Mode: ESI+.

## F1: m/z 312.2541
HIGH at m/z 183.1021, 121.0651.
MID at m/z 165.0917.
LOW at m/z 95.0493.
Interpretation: [M+NH4]+ of C18H30O3; best candidate, uncertain: NP-40, CC(C)(C)CC(C)(C)c1ccc(OCCOCCO)cc1. Estimated probability 0.50. Retention 382 s.
Peak assignments: 183.1021 C10H15O3+ (C8H19N lost); 165.0917 C10H13O2+ (C8H21NO lost); 121.0651 C8H9O+ (C10H25NO2 lost); 95.0493 C6H7O+
Structure candidates for C18H30O3 [M+NH4]+, most likely first: NP-40, CC(C)(C)CC(C)(C)c1ccc(OCCOCCO)cc1, p=50%; something else, p=50%

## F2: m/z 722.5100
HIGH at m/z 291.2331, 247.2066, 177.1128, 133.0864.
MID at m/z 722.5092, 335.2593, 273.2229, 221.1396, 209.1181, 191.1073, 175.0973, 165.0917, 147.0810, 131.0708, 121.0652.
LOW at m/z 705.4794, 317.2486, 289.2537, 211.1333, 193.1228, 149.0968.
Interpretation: Tentatively CCCCCCCCCc1ccc(OCCOCCOCCOCCOCCOCCOCCOCCOCCOCCOCCO)cc1 or a related isomer (C37H68O12, [M+NH4]+). Likely class: Phenol ethers. Estimated probability 0.53. Retention 384 s.
Peak assignments: 722.5092 precursor; 705.4794 C37H69O12+ (NH3 lost); 335.2593 C21H35O3+; 317.2486 C21H33O2+; 291.2331 C19H31O2+; 289.2537 C20H33O+; 273.2229 C19H29O+; 247.2066 C17H27O+; 221.1396 C10H21O5+; 211.1333 C12H19O3+; 209.1181 C12H17O3+; 193.1228 C12H17O2+; 191.1073 C12H15O2+; 177.1128 C8H17O4+; 175.0973 C8H15O4+; 165.0917 C10H13O2+; 149.0968 C10H13O+; 147.0810 C10H11O+; 133.0864 C6H13O3+; 131.0708 C6H11O3+; 121.0652 C8H9O+
Structure candidates for C37H68O12 [M+NH4]+, most likely first: CCCCCCCCCc1ccc(OCCOCCOCCOCCOCCOCCOCCOCCOCCOCCOCCO)cc1, p=39%; CCCCCCC(C)(C)c1ccc(OCCOCCOCCOCCOCCOCCOCCOCCOCCOCCOCCO)cc1, p=5%; CCC(C)CCC(CC)c1ccc(OCCOCCOCCOCCOCCOCCOCCOCCOCCOCCOCCO)cc1, p=5%; CCCCCC(C)(CC)c1ccc(OCCOCCOCCOCCOCCOCCOCCOCCOCCOCCOCCO)cc1, p=4%; something else, p=47%

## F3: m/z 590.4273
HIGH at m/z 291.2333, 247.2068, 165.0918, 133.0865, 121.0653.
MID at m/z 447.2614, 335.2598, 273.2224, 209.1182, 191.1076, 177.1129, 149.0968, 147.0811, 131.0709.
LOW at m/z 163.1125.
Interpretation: Tentatively CCCCCCCCCc1ccc(OCCOCCOCCOCCOCCOCCOCCOCCO)cc1 or a related isomer (C31H56O9, [M+NH4]+). Estimated probability 0.52. Retention 387 s.
Peak assignments: 447.2614 C22H39O9+ (C9H21N lost); 291.2333 C19H31O2+; 273.2224 C19H29O+; 247.2068 C17H27O+; 209.1182 C12H17O3+; 191.1076 C12H15O2+; 165.0918 C10H13O2+; 163.1125 C11H15O+; 149.0968 C10H13O+; 147.0811 C10H11O+; 131.0709 C6H11O3+; 121.0653 C8H9O+
Structure candidates for C31H56O9 [M+NH4]+, most likely first: CCCCCCCCCc1ccc(OCCOCCOCCOCCOCCOCCOCCOCCO)cc1, p=32%; CCCCCCC(C)(C)c1ccc(OCCOCCOCCOCCOCCOCCOCCOCCO)cc1, p=6%; CCC(C)CCC(CC)c1ccc(OCCOCCOCCOCCOCCOCCOCCOCCO)cc1, p=4%; CCCCC(CCCC)c1ccc(OCCOCCOCCOCCOCCOCCOCCOCCO)cc1, p=4%; CCCCCC(C)(CC)c1ccc(OCCOCCOCCOCCOCCOCCOCCOCCO)cc1, p=3%; something else, p=51%

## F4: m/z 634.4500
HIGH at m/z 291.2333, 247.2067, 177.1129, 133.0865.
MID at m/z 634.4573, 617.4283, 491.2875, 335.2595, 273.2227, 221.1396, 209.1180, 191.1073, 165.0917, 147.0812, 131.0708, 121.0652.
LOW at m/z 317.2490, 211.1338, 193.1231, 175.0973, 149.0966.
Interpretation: By mass alone: 133.0865 C6H13O3+, 131.0708 C6H11O3+, 121.0652 C8H9O+. Commonly read as 133.0865 (polyethylene glycol unit), though other structures fit. Tentative formulas, best first: C40H60NO5+ (92% of fragment height). Retention 390 s.

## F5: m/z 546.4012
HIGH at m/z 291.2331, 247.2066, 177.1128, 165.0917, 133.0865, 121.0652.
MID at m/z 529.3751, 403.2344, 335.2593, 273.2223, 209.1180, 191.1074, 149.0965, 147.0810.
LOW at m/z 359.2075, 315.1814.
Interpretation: Tentatively CCCCCCCCCc1ccc(OCCOCCOCCOCCOCCOCCOCCO)cc1 or a related isomer (C29H52O8, [M+NH4]+). Estimated probability 0.51. Retention 393 s.
Peak assignments: 529.3751 C29H53O8+ (NH3 lost); 403.2344 C20H35O8+ (C9H21N lost); 359.2075 C18H31O7+ (C11H25NO lost); 315.1814 C16H27O6+; 291.2331 C19H31O2+; 273.2223 C19H29O+; 247.2066 C17H27O+; 209.1180 C12H17O3+; 191.1074 C12H15O2+; 165.0917 C10H13O2+; 149.0965 C10H13O+; 147.0810 C10H11O+; 121.0652 C8H9O+
Structure candidates for C29H52O8 [M+NH4]+, most likely first: CCCCCCCCCc1ccc(OCCOCCOCCOCCOCCOCCOCCO)cc1, p=21%; CCCCCCC(C)(C)c1ccc(OCCOCCOCCOCCOCCOCCOCCO)cc1, p=17%; something else, p=62%

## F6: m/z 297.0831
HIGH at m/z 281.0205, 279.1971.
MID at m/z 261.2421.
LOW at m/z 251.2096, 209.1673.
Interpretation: Likely siloxane background ion. This scan alone may not settle the call. Estimated probability 0.93. Retention 394 s.

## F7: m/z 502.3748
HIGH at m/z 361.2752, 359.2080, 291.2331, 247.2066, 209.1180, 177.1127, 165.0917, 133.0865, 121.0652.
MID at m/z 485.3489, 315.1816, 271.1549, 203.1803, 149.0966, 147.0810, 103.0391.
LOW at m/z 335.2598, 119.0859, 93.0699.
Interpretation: Tentatively CCCCCCCCCc1ccc(OCCOCCOCCOCCOCCOCCO)cc1 or a related isomer (C27H48O7, [M+NH4]+). Likely class: Benzene and substituted derivatives. Estimated probability 0.51. Retention 399 s.
Peak assignments: 485.3489 C27H49O7+ (NH3 lost); 359.2080 C18H31O7+ (C9H21N lost); 315.1816 C16H27O6+ (C11H25NO lost); 271.1549 C14H23O5+; 247.2066 C17H27O+; 209.1180 C12H17O3+; 203.1803 C15H23+; 165.0917 C10H13O2+; 149.0966 C10H13O+; 147.0810 C10H11O+; 121.0652 C8H9O+; 119.0859 C9H11+; 103.0391 C4H7O3+; 93.0699 C7H9+
Structure candidates for C27H48O7 [M+NH4]+, most likely first: CCCCCCCCCc1ccc(OCCOCCOCCOCCOCCOCCO)cc1, p=37%; CCCCCCC(C)(C)c1ccc(OCCOCCOCCOCCOCCOCCO)cc1, p=29%; CCC(C)CCC(CC)c1ccc(OCCOCCOCCOCCOCCOCCO)cc1, p=4%; something else, p=30%

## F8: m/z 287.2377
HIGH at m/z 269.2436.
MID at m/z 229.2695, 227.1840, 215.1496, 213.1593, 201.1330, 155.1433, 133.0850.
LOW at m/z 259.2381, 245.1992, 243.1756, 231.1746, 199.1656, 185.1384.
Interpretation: Composition C20H31O+; not identified further. This scan alone may not settle the call. Much of the strong signal is not assigned to this ion. Retention 405 s.

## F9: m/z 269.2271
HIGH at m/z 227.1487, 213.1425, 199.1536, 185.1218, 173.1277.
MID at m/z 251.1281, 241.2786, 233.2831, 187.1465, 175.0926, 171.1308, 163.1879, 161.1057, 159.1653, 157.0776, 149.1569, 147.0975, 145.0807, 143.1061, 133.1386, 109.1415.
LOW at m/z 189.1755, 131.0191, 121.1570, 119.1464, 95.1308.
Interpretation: Best ion formula, uncertain: C20H29+. This scan alone may not settle the call. Much of the strong signal is not assigned to this ion. Retention 405 s.

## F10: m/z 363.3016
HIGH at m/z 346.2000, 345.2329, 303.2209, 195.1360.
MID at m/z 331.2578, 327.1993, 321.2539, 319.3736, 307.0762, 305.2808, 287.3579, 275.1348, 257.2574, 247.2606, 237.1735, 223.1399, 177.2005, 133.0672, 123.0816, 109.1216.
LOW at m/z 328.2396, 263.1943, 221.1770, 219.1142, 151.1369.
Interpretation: Best ion formula, uncertain: C22H39N2O2+. This scan alone may not settle the call. Retention 406 s.

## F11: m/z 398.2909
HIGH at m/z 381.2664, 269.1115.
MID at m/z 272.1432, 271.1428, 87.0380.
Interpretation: Best ion formula, uncertain: C22H40NO5+. This scan alone may not settle the call. Much of the strong signal is not assigned to this ion. Retention 414 s.

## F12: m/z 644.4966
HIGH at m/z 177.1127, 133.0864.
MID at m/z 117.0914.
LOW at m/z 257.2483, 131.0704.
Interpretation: Tentatively CCCCCCCCCCCCOCCOCCOCCOCCOCCOCCOCCOCCOCCOCCO or a related isomer (C32H66O11, [M+NH4]+). Likely class: Organooxygen compounds. Estimated probability 0.70. Retention 418 s.
Peak assignments: 257.2483 C16H33O2+; 177.1127 C8H17O4+; 133.0864 C6H13O3+; 131.0704 C6H11O3+; 117.0914 C6H13O2+
Structure candidates for C32H66O11 [M+NH4]+, most likely first: CCCCCCCCCCCCOCCOCCOCCOCCOCCOCCOCCOCCOCCOCCO, p=70%; something else, p=30%

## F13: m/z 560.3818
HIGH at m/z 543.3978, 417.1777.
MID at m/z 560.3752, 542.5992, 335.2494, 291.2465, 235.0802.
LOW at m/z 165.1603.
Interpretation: Best ion formula, uncertain: C29H54NO9+. This scan alone may not settle the call. Much of the strong signal is not assigned to this ion. Retention 423 s.

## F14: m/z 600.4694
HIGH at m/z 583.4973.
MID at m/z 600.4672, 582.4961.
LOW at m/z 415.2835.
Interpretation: Composition C30H66NO10+; not identified further. This scan alone may not settle the call. Much of the strong signal is not assigned to this ion. Retention 424 s.

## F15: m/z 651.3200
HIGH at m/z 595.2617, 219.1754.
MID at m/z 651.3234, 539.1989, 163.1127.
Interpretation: By mass alone: 163.1127 C11H15O+. Tentative formulas, best first: C28H52NaO15+ (100% of fragment height). Retention 426 s.

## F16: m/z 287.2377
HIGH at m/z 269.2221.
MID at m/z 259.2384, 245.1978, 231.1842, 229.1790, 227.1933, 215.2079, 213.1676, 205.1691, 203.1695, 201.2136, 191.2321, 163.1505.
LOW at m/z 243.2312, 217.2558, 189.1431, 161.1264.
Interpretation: Best ion formula, uncertain: C20H31O+. Much of the strong signal is not assigned to this ion. Retention 428 s.

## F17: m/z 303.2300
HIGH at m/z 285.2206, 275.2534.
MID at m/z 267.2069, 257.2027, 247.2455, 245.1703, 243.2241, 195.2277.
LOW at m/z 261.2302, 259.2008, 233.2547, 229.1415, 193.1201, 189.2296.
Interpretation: A weak lead: FA 18:2, C18H32O2, [M+Na]+. Estimated probability 0.58. Retention 433 s.
Peak assignments: 285.2206 C18H30NaO+ (H2O lost); 193.1201 C10H18NaO2+ (C8H14 lost)

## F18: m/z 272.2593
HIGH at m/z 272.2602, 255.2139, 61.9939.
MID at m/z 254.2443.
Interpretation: Composition C16H34NO2+; not identified further. This scan alone may not settle the call. Much of the strong signal is not assigned to this ion. Retention 437 s.

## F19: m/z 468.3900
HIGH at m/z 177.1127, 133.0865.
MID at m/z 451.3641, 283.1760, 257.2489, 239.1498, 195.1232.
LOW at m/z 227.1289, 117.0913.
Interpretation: Tentatively Hexaethylene glycol monododecyl ether, CCCCCCCCCCCCOCCOCCOCCOCCOCCOCCO or a related isomer (C24H50O7, [M+NH4]+). Likely class: Organooxygen compounds. Estimated probability 0.56. Retention 439 s.
Peak assignments: 451.3641 C24H51O7+ (NH3 lost); 283.1760 C12H27O7+ (C12H27N lost); 257.2489 C16H33O2+; 239.1498 C10H23O6+; 227.1289 C12H19O4+; 195.1232 C8H19O5+; 117.0913 C6H13O2+
Structure candidates for C24H50O7 [M+NH4]+, most likely first: Hexaethylene glycol monododecyl ether, CCCCCCCCCCCCOCCOCCOCCOCCOCCOCCO, p=56%; something else, p=44%

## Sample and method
Acquired on: LTQ Velos ETD
Method: lipidomics LC-MS/MS positive mode
Run type: pooled QC
Dataset: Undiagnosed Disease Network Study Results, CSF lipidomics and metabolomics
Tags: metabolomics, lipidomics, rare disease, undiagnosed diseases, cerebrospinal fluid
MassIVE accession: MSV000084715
